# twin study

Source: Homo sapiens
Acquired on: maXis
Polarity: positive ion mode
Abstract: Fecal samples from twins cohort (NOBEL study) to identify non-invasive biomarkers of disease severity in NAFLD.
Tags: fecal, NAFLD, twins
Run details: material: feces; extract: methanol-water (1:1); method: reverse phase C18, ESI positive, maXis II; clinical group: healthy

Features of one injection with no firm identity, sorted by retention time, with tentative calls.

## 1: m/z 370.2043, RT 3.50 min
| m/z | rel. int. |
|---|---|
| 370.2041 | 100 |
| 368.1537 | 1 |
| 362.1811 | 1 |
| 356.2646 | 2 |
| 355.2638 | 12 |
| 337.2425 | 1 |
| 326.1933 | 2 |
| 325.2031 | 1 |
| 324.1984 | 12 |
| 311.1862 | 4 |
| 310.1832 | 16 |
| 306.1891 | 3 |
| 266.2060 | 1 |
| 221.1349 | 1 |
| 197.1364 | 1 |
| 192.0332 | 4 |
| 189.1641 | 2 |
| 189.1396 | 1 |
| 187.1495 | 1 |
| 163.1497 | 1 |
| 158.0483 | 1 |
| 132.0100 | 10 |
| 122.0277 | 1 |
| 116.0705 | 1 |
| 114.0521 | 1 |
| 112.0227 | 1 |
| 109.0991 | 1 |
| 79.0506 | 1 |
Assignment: Tentative composition C19H32NO4S+. A better scan would help confirm this. Estimated probability 0.78.
Annotated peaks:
- 116.0705 = C5H10NO2+
- 132.0100 = C4H6NO2S+
- 189.1641 = C14H21+
- 197.1364 = C12H21S+
- 221.1349 = C14H21S+
- 306.1891 = C18H28NOS+ loss of CH2O2 + H2O
- 310.1832 = C17H28NO2S+ loss of C2H4O2
- 324.1984 = C18H30NO2S+ loss of CH2O2
- 370.2041 = C19H32NO4S+ (precursor)

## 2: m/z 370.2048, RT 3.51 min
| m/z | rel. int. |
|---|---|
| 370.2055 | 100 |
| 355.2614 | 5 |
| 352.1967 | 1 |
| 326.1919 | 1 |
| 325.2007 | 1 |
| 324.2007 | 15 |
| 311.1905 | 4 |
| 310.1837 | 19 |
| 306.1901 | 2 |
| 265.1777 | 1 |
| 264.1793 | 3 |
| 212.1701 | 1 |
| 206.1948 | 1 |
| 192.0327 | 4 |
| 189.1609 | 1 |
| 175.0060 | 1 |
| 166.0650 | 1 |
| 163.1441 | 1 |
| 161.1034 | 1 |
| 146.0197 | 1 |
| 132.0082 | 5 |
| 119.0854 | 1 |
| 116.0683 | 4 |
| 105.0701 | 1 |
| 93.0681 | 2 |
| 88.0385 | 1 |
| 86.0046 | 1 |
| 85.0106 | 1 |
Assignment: Likely formula C19H31NO4S ([M+H]+, ion C19H32NO4S+). Class: Carboxylic acids and derivatives. Estimated probability 0.81.
Annotated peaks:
- 86.0046 = C3H4NS+
- 88.0385 = C3H6NO2+
- 105.0701 = C8H9+
- 175.0060 = C6H7O4S+
- 192.0327 = C6H10NO4S+
- 265.1777 = C16H25O3+
- 310.1837 = C17H28NO2S+ loss of C2H4O2
- 311.1905 = C17H29NO2S+•
- 370.2055 = C19H32NO4S+ (precursor)

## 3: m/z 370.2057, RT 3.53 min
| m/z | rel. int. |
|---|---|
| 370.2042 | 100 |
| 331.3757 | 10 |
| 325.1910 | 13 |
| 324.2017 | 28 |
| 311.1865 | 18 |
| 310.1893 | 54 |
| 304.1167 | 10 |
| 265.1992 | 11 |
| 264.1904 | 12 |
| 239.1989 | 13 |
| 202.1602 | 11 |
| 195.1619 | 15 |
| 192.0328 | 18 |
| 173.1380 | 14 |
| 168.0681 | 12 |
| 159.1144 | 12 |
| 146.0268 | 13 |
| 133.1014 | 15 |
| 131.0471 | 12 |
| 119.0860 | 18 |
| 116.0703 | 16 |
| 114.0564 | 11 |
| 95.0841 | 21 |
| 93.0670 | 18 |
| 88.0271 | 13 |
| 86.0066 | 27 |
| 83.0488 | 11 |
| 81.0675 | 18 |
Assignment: Tentative composition C19H32NO4S+. A better scan would help confirm this.
